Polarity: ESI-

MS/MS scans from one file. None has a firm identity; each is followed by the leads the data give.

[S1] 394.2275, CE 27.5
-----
#1 (79.9573 2.3)
#2 (96.9603 100.0) HO4S-
#3 (394.2272 83.7) precursor
-----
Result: C18H36NO6S-; most likely C18H37NO6S as [M-H]-. No structure assigned. Likely class: Organic sulfuric acids and derivatives. (p = 0.81).
Possible structures for C18H37NO6S [M-H]- (probability): CCCCCCCCCCCC=CCC(OS(=O)(=O)O)C(O)C(N)CO: 0.16 | CC(C)CCCCCCCCC=CCC(OS(=O)(=O)O)C(O)C(N)CO: 0.12 | other: 0.72

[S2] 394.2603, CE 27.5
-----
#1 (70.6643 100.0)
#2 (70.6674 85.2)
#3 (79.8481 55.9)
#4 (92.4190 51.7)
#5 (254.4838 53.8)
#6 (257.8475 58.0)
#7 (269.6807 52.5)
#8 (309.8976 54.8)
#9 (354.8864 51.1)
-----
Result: Tentative composition C22H36NO5-. Some main peaks are unassigned, so the spectrum may be mixed.

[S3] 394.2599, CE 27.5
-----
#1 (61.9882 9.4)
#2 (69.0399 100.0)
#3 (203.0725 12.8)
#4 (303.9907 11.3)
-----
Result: Tentative composition C22H36NO5-. Some main peaks are unassigned, so the spectrum may be mixed.

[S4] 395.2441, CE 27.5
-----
#1 (78.9591 15.2)
#2 (152.9960 15.9)
#3 (277.2175 100.0) C18H29O2-
#4 (278.2210 12.3)
#5 (345.2440 3.9)
#6 (377.2704 3.5)
-----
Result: Tentative composition C22H35O6-. (p = 0.78)

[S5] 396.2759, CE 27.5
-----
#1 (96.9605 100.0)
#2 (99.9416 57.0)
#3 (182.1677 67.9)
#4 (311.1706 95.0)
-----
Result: Tentative composition C22H38NO5-. Some main peaks are unassigned, so the spectrum may be mixed.

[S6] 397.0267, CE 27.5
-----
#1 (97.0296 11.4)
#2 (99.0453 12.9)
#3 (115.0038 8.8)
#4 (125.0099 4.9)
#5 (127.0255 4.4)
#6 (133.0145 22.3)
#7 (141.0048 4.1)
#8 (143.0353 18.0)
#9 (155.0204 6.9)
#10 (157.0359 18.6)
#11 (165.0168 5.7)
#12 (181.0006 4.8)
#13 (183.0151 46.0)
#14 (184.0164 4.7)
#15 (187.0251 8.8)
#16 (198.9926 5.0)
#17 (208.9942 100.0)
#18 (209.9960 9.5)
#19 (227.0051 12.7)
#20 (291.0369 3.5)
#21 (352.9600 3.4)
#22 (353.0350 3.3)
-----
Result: Ranked ion formulas (unconfirmed): C12H13O15-, score 0.85. The first would be C12H14O15 as [M-H]-. If C12H13O15-: main product ions: 227.0051 C5H7O10-, 208.9942 C5H5O9-, 187.0251 C7H7O6-, 183.0151 C4H7O8-, 155.0204 C3H7O7-, 143.0353 C6H7O4-, 141.0048 C2H5O7-, 133.0145 C4H5O5-, 127.0255 C2H7O6-, 125.0099 C2H5O6-, 115.0038 C4H3O4-, 99.0453 C5H7O2-, 97.0296 C5H5O2-. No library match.

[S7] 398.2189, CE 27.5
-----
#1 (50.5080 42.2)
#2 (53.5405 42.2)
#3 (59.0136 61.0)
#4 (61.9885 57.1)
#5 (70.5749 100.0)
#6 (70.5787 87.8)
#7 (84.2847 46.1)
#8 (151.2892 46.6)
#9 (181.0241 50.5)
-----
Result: The ion is C20H32NO7-. Some main peaks are unassigned, so the spectrum may be mixed.

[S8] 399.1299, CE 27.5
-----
#1 (59.0139 46.7) C2H3O2-
#2 (71.0138 60.1) C3H3O2-
#3 (73.0295 15.3) C3H5O2-
#4 (85.0296 23.9) C4H5O2-
#5 (89.0245 25.7) C3H5O3-
#6 (99.0089 7.6) C4H3O3-
#7 (101.0245 52.1) C4H5O3-
#8 (102.0562 7.2)
#9 (113.0246 26.3) C5H5O3-
#10 (116.0720 17.1)
#11 (119.0351 12.1) C4H7O4-
#12 (128.0354 21.5)
#13 (129.1035 20.6)
#14 (130.0875 31.6)
#15 (160.0893 8.8)
#16 (161.0457 31.3) C6H9O5-
#17 (175.1129 17.2) C12H15O-
#18 (185.1658 10.0)
#19 (219.1027 22.1) C13H15O3-
#20 (242.1884 7.6)
#21 (251.1137 100.0) C10H19O7-
#22 (271.1674 7.2)
-----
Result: C18H23O10-; most likely C18H24O10 as [M-H]-. No structure assigned. (p = 0.87)
